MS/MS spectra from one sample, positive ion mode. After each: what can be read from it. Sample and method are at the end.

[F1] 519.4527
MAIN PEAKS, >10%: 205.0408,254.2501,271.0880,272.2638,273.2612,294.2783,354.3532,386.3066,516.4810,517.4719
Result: Best ion formula, uncertain: C30H64O4P+. Another ion of the same compound would help confirm this. Retention time: 663 s.

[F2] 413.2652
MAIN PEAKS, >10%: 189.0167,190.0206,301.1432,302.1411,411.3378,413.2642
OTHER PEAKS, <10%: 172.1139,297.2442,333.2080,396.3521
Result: Likely formula C24H38O4 ([M+Na]+, ion C24H38NaO4+). Retention time: 557 s.

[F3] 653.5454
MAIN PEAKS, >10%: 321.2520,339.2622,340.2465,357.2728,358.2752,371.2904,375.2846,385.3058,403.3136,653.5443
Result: Tentative formulas, best first: C38H73N2O6+, score 0.84. If right, neutral C38H72N2O6, [M+H]+. Assuming C38H73N2O6+: fragment formulas: 385.3058 C21H41N2O4+, 375.2846 C19H39N2O5+, 371.2904 C20H39N2O4+, 357.2728 C19H37N2O4+, 340.2465 C19H34NO4+, 339.2622 C19H35N2O3+, 321.2520 C19H33N2O2+. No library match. Retention time: 589 s.

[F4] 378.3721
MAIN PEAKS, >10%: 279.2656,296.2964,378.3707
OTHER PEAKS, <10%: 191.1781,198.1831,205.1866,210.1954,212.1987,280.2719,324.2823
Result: Composition C25H48NO+; not identified further. This scan alone may not settle the call. Retention time: 569 s.

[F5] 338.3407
MAIN PEAKS, >10%: 256.2631 [C16H34NO+ (loss of C6H10)],257.2674,284.2947 [C18H38NO+ (loss of C4H6)],338.3412 [precursor]
OTHER PEAKS, <10%: 200.1987,285.2978
Result: Composition C22H44NO+; not identified further. This scan alone may not settle the call. Retention time: 563 s.

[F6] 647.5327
MAIN PEAKS, >10%: 333.2859 [C19H38N2NaO+],351.2995,352.2833,369.3091,387.3177,391.2940 [C21H40N2NaO3+],533.4495,534.4542,645.5237,647.5332 [precursor]
Result: Best ion formula, uncertain: C37H72N2NaO5+. Another ion of the same compound would help confirm this. Retention time: 665 s.

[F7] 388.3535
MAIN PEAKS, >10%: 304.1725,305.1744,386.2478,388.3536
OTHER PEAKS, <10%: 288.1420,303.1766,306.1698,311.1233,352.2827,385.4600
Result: Composition C24H47NNaO+; not identified further. Another ion of the same compound would help confirm this. Some main peaks are unassigned, so the spectrum may be mixed. Retention time: 581 s.

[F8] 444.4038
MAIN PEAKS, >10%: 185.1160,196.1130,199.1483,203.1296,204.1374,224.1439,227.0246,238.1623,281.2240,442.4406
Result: Best ion formula, uncertain: C26H54NO4+. Retention time: 606 s.

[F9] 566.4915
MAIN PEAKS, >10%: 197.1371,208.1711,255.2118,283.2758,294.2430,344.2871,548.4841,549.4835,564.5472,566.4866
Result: Tentative formulas, best first: C38H64NO2+, score 0.38. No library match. Retention time: 625 s.

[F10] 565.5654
MAIN PEAKS, >10%: 247.2058 [C17H27O+],248.2057,281.2961 [C18H37N2+],282.2786 [C18H36NO+],283.2789,299.3031,310.3109 [C20H40NO+],311.3135,327.3360 [C20H43N2O+]
OTHER PEAKS, <10%: 296.2125
Result: [M+H]+ of C36H72N2O2; probably N-[2-(hexadecanoylamino)ethyl]octadecanamide, CCCCCCCCCCCCCCCCCC(=O)NCCNC(=O)CCCCCCCCCCCCCCC or a near isomer. Class: Fatty Acyls. Retention time: 575 s.
Candidates for C36H72N2O2 [M+H]+, with the chance of each: N-[2-(hexadecanoylamino)ethyl]octadecanamide, CCCCCCCCCCCCCCCCCC(=O)NCCNC(=O)CCCCCCCCCCCCCCC: 74%; none of these: 26%

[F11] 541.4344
MAIN PEAKS, >10%: 261.1201,401.2787 [C20H43NaO4P+],402.2793,541.4333 [precursor]
OTHER PEAKS, <10%: 262.1240,279.1309,283.2952,403.2903
Result: Best ion formula, uncertain: C30H63NaO4P+. This scan alone may not settle the call. Retention time: 668 s.

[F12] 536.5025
MAIN PEAKS, >10%: 280.2629 [C18H34NO+],281.2653,282.2798 [C18H36NO+]
OTHER PEAKS, <10%: 254.2562,298.2704,299.2792,300.0790,533.3758,533.4830,534.5002
Result: Probably Cer 34:2;O2, C34H65NO3, as [M+H]+. This scan alone may not settle the call. Retention time: 676 s.

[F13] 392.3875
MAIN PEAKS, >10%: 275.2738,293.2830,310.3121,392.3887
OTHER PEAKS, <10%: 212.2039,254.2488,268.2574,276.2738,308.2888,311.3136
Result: Best ion formula, uncertain: C26H50NO+. This scan alone may not settle the call. Retention time: 584 s.

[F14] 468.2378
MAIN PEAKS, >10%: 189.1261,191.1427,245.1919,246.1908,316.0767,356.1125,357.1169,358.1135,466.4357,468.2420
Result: Best ion formula, uncertain: C27H34NO6+. This scan alone may not settle the call. Retention time: 595 s.

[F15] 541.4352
MAIN PEAKS, >10%: 261.1189,401.2775 [C20H43NaO4P+],402.2800,541.4350 [precursor]
OTHER PEAKS, <10%: 244.1089,262.1297,282.2779,295.2949,375.3742,539.5356
Result: Best ion formula, uncertain: C30H63NaO4P+. This scan alone may not settle the call. Retention time: 662 s.

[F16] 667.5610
MAIN PEAKS, >10%: 349.2858 [C21H37N2O2+],350.2745,367.2948 [C21H39N2O3+],368.2832,385.3042 [C21H41N2O4+],386.3086,397.3416 [C23H45N2O3+],403.3159 [C21H43N2O5+],649.5507 [C39H73N2O5+ (loss of H2O)],667.5623
Result: Likely formula C39H74N2O6 ([M+H]+, ion C39H75N2O6+). Retention time: 670 s.

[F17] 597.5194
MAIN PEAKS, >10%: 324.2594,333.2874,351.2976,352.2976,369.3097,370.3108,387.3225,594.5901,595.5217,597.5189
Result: Composition C35H69N2O5+; not identified further. Retention time: 651 s.

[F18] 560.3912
MAIN PEAKS, >10%: 236.1270 [C13H18NO3+],254.1358 [C11H21NNaO4+],255.1417,388.2446 [C21H35NNaO4+],448.2655 [C23H39NNaO6+],500.3687 [C29H51NNaO4+ (loss of C2H4O2)],501.3710,560.3906 [precursor]
OTHER PEAKS, <10%: 305.1742 [C18H25O4+],389.2462
Result: Likely formula C31H55NO6 ([M+Na]+, ion C31H55NNaO6+). Retention time: 555 s.

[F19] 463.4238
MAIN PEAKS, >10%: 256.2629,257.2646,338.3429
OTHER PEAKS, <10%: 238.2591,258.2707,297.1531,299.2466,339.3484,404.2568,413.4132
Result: Tentative formulas, best first: C29H55N2O2+, score 0.19. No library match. Retention time: 604 s.

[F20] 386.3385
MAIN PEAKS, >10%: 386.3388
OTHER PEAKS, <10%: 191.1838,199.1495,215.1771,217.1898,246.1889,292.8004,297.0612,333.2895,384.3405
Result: Best ion formula, uncertain: C24H45NNaO+. Another ion of the same compound would help confirm this. Retention time: 554 s.

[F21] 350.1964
MAIN PEAKS, >10%: 167.9936 [C7H6NS2+],168.0585,168.9951,259.9727,348.1992,350.2015
OTHER PEAKS, <10%: 318.0934,348.3339
Result: Best ion formula, uncertain: C20H32NS2+. This scan alone may not settle the call. Retention time: 598 s.

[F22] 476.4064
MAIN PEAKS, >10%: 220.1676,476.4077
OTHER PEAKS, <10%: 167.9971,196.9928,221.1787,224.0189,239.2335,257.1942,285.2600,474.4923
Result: Best ion formula, uncertain: C28H55NNaO3+. Another ion of the same compound would help confirm this. Retention time: 604 s.

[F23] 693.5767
MAIN PEAKS, >10%: 365.3154 [C22H41N2O2+],375.2992 [C23H39N2O2+],393.3104 [C23H41N2O3+],394.2975,397.3434 [C23H45N2O3+],411.3197 [C23H43N2O4+],412.3207,429.3325 [C23H45N2O5+],690.5444,693.5757 [precursor]
Result: Best ion formula, uncertain: C41H77N2O6+. Another ion of the same compound would help confirm this. Retention time: 616 s.

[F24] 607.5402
MAIN PEAKS, >10%: 237.2283,267.0016,305.2952 [C20H37N2+],309.2894 [C19H37N2O+],333.2900 [C21H37N2O+],351.3001 [C21H39N2O2+],352.3020,369.3121 [C21H41N2O3+],370.3091,604.5742
Result: Best ion formula, uncertain: C37H71N2O4+. Retention time: 673 s.

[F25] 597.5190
MAIN PEAKS, >10%: 237.2198,323.2689 [C19H35N2O2+],333.2861,334.2919,351.2997 [C21H39N2O2+],352.2885,353.2911,369.3116 [C21H41N2O3+],370.3102,387.3196 [C21H43N2O4+]
Result: Best ion formula, uncertain: C35H69N2O5+. The call may need more than this one scan. Retention time: 620 s.

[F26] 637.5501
MAIN PEAKS, >10%: 339.2975,349.2816,351.3008 [C21H39N2O2+],352.2866,367.2964 [C21H39N2O3+],368.2772,369.3115 [C21H41N2O3+],371.3262 [C21H43N2O3+],385.3052 [C21H41N2O4+],403.3139
Result: Likely formula C38H72N2O5 ([M+H]+, ion C38H73N2O5+). Retention time: 629 s.

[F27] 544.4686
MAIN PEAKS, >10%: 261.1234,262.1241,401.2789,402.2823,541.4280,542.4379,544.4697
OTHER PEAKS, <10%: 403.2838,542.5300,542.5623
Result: Best ion formula, uncertain: C33H63NNaO3+. Another ion of the same compound would help confirm this. Retention time: 663 s.

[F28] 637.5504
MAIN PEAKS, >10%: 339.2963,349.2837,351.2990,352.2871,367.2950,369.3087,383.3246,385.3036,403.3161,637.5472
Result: Best ion formula, uncertain: C38H73N2O5+. Retention time: 626 s.

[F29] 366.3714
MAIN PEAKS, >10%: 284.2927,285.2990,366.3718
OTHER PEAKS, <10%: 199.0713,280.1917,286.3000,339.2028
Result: Composition C24H48NO+; not identified further. This scan alone may not settle the call. Retention time: 601 s.

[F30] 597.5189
MAIN PEAKS, >10%: 237.2210 [C16H29O+],264.1217,333.2889,343.2945 [C19H39N2O3+],351.2995 [C21H39N2O2+],352.2830 [C21H38NO3+],369.3110 [C21H41N2O3+],370.3063,580.4697,581.4727
Result: Likely formula C35H68N2O5 ([M+H]+, ion C35H69N2O5+). Class: Carboxylic acids and derivatives. Retention time: 585 s.

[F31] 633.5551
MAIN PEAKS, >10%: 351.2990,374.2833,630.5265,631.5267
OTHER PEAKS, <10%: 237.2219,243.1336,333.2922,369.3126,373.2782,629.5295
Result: Composition C39H73N2O4+; not identified further. This scan alone may not settle the call. Some main peaks are unassigned, so the spectrum may be mixed. Retention time: 674 s.

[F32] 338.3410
MAIN PEAKS, >10%: 256.2621 [C16H34NO+ (loss of C6H10)],257.2613,338.3399 [precursor]
OTHER PEAKS, <10%: 173.1226,233.0113,237.1230,258.2637,282.3263,284.2963,336.2484
Result: Tentatively N-cyclohexylhexadecanamide, CCCCCCCCCCCCCCCC(=O)NC1CCCCC1 or a related isomer (C22H43NO, [M+H]+). This scan alone may not settle the call. Retention time: 577 s.
Candidates for C22H43NO [M+H]+, with the chance of each: N-cyclohexylhexadecanamide, CCCCCCCCCCCCCCCC(=O)NC1CCCCC1: 67%; none of these: 33%

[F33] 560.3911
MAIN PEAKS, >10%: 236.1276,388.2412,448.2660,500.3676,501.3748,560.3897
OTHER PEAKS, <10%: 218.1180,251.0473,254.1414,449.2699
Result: Composition C31H55NNaO6+; not identified further. This scan alone may not settle the call. Retention time: 555 s.

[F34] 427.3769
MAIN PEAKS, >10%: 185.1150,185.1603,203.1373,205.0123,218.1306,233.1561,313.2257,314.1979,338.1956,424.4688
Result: Composition C26H51O4+; not identified further. This scan alone may not settle the call. Some main peaks are unassigned, so the spectrum may be mixed. Retention time: 606 s.

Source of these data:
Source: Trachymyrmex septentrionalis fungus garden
Instrument: maXis
Study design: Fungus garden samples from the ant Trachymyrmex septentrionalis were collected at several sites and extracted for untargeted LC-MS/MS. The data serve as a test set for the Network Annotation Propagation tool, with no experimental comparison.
Sample: material: fungus garden; extract: dichloromethane/methanol; method: C18 reversed phase, ESI, maXis Q-TOF
Data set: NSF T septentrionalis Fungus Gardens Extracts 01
